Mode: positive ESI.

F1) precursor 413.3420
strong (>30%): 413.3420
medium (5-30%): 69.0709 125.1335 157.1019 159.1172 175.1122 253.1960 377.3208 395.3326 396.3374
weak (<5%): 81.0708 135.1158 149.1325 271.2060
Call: Ion C28H45O2+, likely [M+H]+ of C28H44O2; structure open. RT 9.5 min.
Annotated peaks: m/z 69.0709 C5H9+; m/z 81.0708 C6H9+; m/z 125.1335 C9H17+; m/z 149.1325 C11H17+; m/z 157.1019 C12H13+; m/z 159.1172 C12H15+; m/z 175.1122 C12H15O+; m/z 253.1960 C19H25+; m/z 271.2060 C19H27O+; m/z 377.3208 C28H41+; m/z 395.3326 C28H43O+; m/z 413.3420 C28H45O2+ (precursor)

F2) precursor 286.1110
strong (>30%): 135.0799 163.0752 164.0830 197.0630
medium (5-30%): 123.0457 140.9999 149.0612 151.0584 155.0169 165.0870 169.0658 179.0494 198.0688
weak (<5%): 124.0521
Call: Ranked ion formulas (unconfirmed): C13H20NO4S+ (49% of fragment height). RT 3.9 min.

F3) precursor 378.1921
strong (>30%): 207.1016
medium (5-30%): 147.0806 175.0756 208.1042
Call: Ion C20H28NO6+, likely [M+NH4]+ of C20H24O6; structure open. RT 5.7 min.
Candidates for C20H24O6 [M+NH4]+, with the chance of each: COc1cc(C2CC(C)c3cc(OC)c(O)c(OC)c32)cc(OC)c1O, p=18%; COc1cc(C=CC(C)c2cc(OC)c(O)c(OC)c2)cc(OC)c1O, p=9%; COc1cc(C2CCCc3cc(OC)c(O)c(OC)c32)cc(OC)c1O (in silico), p=3%; none of these, p=70%
Annotated peaks: m/z 147.0806 C10H11O+; m/z 175.0756 C11H11O2+; m/z 207.1016 C12H15O3+

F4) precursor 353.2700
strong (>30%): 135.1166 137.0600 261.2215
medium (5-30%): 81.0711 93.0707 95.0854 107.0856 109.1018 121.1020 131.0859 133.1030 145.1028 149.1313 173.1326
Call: Likely the lipid MG 18:3 (C21H36O4, [M+H]+). RT 6.4 min.
Annotated peaks: m/z 93.0707 C7H9+; m/z 95.0854 C7H11+; m/z 107.0856 C8H11+; m/z 109.1018 C8H13+; m/z 121.1020 C9H13+; m/z 131.0859 C10H11+; m/z 135.1166 C10H15+; m/z 137.0600 C8H9O2+; m/z 173.1326 C13H17+; m/z 261.2215 C18H29O+

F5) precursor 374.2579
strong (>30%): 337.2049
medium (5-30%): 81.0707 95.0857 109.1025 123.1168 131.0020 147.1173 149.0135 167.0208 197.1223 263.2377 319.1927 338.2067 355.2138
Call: By mass alone: 147.1173 C11H15+, 123.1168 C9H15+, 95.0857 C7H11+. RT 8.2 min.

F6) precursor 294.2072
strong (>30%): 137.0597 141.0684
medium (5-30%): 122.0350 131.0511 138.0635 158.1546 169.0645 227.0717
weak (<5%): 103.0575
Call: Composition C17H28NO3+; not identified further. This scan alone may not settle the call. RT 6.1 min.
Annotated peaks: m/z 137.0597 C8H9O2+; m/z 158.1546 C9H20NO+

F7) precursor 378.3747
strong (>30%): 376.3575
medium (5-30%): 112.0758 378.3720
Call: Best ion formula, uncertain: C25H48NO+. This scan alone may not settle the call. RT 10.5 min.

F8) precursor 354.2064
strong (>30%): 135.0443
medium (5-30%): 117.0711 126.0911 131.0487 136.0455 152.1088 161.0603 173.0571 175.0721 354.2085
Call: Best ion formula, uncertain: C22H28NO3+. RT 7.3 min.
Annotated peaks: m/z 126.0911 C7H12NO+; m/z 131.0487 C9H7O+; m/z 135.0443 C8H7O2+; m/z 161.0603 C10H9O2+; m/z 354.2085 C22H28NO3+ (precursor)

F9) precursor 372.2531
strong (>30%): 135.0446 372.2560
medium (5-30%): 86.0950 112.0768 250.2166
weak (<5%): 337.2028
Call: Ranked ion formulas (unconfirmed): C23H34NO3+ (44% of fragment height). Top candidate: [M+H]+ of C23H33NO3. Under C23H34NO3+: main product ions: 250.2166 C16H28NO+, 135.0446 C8H7O2+, 112.0768 C6H10NO+. RT 8.1 min.

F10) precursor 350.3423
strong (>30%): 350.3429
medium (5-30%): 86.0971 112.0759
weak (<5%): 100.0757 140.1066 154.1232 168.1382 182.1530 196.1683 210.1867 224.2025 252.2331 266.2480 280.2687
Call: Likely the lipid FA 18:1 amide of piperidine (C23H43NO, [M+H]+). RT 9.9 min.
Annotated peaks: m/z 86.0971 C5H12N+; m/z 100.0757 C5H10NO+; m/z 112.0759 C6H10NO+; m/z 140.1066 C8H14NO+; m/z 154.1232 C9H16NO+; m/z 168.1382 C10H18NO+; m/z 252.2331 C16H30NO+; m/z 266.2480 C17H32NO+; m/z 350.3429 C23H44NO+ (precursor)

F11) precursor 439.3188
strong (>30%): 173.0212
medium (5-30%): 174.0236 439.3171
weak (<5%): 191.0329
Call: Best ion formula, uncertain: C27H44NaO3+. RT 10.4 min.
Annotated peaks: m/z 173.0212 C8H6NaO3+; m/z 439.3171 C27H44NaO3+ (precursor)

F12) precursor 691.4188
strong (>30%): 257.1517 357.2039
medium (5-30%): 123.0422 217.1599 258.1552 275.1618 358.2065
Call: Best ion formula, uncertain: C40H60NaO8+. Class: Prenol lipids. RT 7.1 min.
Annotated peaks: m/z 123.0422 C5H8NaO2+; m/z 217.1599 C15H21O+; m/z 257.1517 C15H22NaO2+; m/z 275.1618 C15H24NaO3+; m/z 357.2039 C20H30NaO4+

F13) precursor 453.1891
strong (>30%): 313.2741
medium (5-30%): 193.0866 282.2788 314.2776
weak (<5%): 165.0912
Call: Best ion formula, uncertain: C24H30NaO7+. Much of the strong signal is not assigned to this ion. RT 7.0 min.

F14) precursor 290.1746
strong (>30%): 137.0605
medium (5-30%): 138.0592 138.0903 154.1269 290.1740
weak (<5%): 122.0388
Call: Best ion formula, uncertain: C17H24NO3+. This scan alone may not settle the call. RT 5.2 min.
Annotated peaks: m/z 137.0605 C8H9O2+; m/z 290.1740 C17H24NO3+ (precursor)

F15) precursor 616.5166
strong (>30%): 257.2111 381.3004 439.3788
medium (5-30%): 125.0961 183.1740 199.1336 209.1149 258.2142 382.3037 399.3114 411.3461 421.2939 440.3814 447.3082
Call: Best ion formula, uncertain: C35H70NO7+. RT 10.9 min.
Annotated peaks: m/z 125.0961 C8H13O+; m/z 183.1740 C12H23O+; m/z 199.1336 C11H19O3+; m/z 257.2111 C15H29O3+; m/z 399.3114 C23H43O5+; m/z 411.3461 C25H47O4+; m/z 439.3788 C27H51O4+

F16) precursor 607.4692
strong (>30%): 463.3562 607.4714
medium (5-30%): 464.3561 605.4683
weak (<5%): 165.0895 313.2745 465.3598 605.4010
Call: Best ion formula, uncertain: C38H64NaO4+. RT 11.1 min.
Annotated peaks: m/z 165.0895 C8H14NaO2+; m/z 313.2745 C19H37O3+; m/z 463.3562 C30H48NaO2+

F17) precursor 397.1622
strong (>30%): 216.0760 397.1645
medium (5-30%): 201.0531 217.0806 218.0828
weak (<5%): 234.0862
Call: [M+Na]+ of C21H26O6, probably C=CCc1cc(OC)c(OC(C)C(O)c2ccc(O)c(OC)c2)c(OC)c1. RT 6.2 min.
Candidates for C21H26O6 [M+Na]+, with the chance of each: C=CCc1cc(OC)c(OC(C)C(O)c2ccc(O)c(OC)c2)c(OC)c1, p=78%; none of these, p=22%
Annotated peaks: m/z 201.0531 C10H10NaO3+; m/z 216.0760 C11H13NaO3+•; m/z 397.1645 C21H26NaO6+ (precursor)

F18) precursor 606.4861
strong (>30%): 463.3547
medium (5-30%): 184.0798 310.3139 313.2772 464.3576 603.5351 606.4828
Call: Ion C38H65NNaO3+, likely [M+Na]+ of C38H65NO3; structure open. This ion alone may not settle the call. RT 11.0 min.
Annotated peaks: m/z 463.3547 C30H48NaO2+; m/z 606.4828 C38H65NNaO3+ (precursor)

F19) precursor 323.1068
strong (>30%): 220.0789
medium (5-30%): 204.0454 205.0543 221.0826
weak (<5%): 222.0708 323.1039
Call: Ion C15H19N2O4S+, likely [M+H]+ of C15H18N2O4S; structure open. RT 5.5 min.
Annotated peaks: m/z 220.0789 C12H14NOS+; m/z 323.1039 C15H19N2O4S+ (precursor)

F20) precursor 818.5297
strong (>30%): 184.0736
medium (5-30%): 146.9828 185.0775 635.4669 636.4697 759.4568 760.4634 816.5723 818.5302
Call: Best ion formula, uncertain: C44H78NNaO9P+. RT 8.9 min.
Annotated peaks: m/z 146.9828 C2H5NaO4P+; m/z 759.4568 C41H69NaO9P+; m/z 818.5302 C44H78NNaO9P+ (precursor)

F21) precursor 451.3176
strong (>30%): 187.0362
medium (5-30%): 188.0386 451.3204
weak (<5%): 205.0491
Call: Best ion formula, uncertain: C28H44NaO3+. This ion alone may not settle the call. RT 10.3 min.
Annotated peaks: m/z 187.0362 C9H8NaO3+; m/z 451.3204 C28H44NaO3+ (precursor)

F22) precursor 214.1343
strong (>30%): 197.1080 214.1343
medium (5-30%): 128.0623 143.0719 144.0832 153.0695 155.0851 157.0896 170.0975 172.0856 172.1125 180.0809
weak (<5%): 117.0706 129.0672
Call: Best ion formula, uncertain: C13H16N3+. The call may need more than this one scan. RT 4.0 min.
Annotated peaks: m/z 117.0706 C9H9+; m/z 128.0623 C10H8+•; m/z 153.0695 C12H9+; m/z 155.0851 C12H11+; m/z 170.0975 C12H12N+; m/z 172.1125 C12H14N+; m/z 197.1080 C13H13N2+; m/z 214.1343 C13H16N3+ (precursor)

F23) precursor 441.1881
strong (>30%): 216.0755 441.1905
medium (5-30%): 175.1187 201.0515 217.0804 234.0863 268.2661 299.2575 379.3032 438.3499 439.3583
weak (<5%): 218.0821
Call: [M+Na]+ of C23H30O7; best candidate, uncertain: C=CCc1cc(OC)c(OC(C)C(O)c2cc(OC)c(OC)c(OC)c2)c(OC)c1. This scan alone may not settle the call. RT 6.7 min.
Candidates for C23H30O7 [M+Na]+, with the chance of each: C=CCc1cc(OC)c(OC(C)C(O)c2cc(OC)c(OC)c(OC)c2)c(OC)c1, p=56%; C=CCc1cc(OC)c(OC(CO)Cc2cc(OC)c(OC)c(OC)c2)c(OC)c1, p=3%; none of these, p=41%
Annotated peaks: m/z 201.0515 C10H10NaO3+; m/z 216.0755 C11H13NaO3+•; m/z 441.1905 C23H30NaO7+ (precursor)

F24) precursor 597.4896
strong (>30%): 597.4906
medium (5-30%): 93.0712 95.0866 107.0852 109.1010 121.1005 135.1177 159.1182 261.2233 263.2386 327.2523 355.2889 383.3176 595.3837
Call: Ion C39H65O4+, likely [M+H-H2O]+ of C39H66O5; structure open. This scan alone may not settle the call. RT 11.2 min.
Annotated peaks: m/z 95.0866 C7H11+; m/z 107.0852 C8H11+; m/z 109.1010 C8H13+; m/z 121.1005 C9H13+; m/z 135.1177 C10H15+; m/z 327.2523 C19H35O4+; m/z 383.3176 C23H43O4+; m/z 597.4906 C39H65O4+ (precursor)

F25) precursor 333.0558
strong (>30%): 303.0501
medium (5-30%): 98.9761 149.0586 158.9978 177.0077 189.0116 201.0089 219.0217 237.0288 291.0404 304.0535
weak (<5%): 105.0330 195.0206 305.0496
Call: Likely metal adduct ion. RT 3.5 min.

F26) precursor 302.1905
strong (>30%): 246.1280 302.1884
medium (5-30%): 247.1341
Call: Ion C22H24N+, likely [M+H]+ of C22H23N; structure open. RT 5.4 min.
Annotated peaks: m/z 246.1280 C18H16N+; m/z 302.1884 C22H24N+ (precursor)

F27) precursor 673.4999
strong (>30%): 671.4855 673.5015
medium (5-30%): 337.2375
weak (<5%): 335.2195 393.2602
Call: Best ion formula, uncertain: C39H70NaO7+. RT 10.0 min.

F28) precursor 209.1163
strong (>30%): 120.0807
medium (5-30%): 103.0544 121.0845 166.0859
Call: By mass alone: 103.0544 C8H7+. RT 3.4 min.

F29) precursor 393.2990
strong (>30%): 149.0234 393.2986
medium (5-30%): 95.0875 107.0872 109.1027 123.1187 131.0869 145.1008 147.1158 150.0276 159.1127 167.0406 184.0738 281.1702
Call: Best ion formula, uncertain: C22H42NaO4+. This scan alone may not settle the call. RT 9.8 min.

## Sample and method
Source given for the study: food metagenome
Instrument: maXis
Study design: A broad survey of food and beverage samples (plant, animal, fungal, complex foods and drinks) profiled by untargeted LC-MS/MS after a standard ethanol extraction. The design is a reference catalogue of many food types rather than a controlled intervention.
Extract: ethanol-water (19:1)
Food category: food_source_plant
Material: Beans_dry_cooked_NS_as_to_type_and_as_to_fat_added_in_cooking
Setting: solid material, frozen
Method: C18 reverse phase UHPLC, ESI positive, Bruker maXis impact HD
Data set: GFOP - Food - Beverage - Data set 1
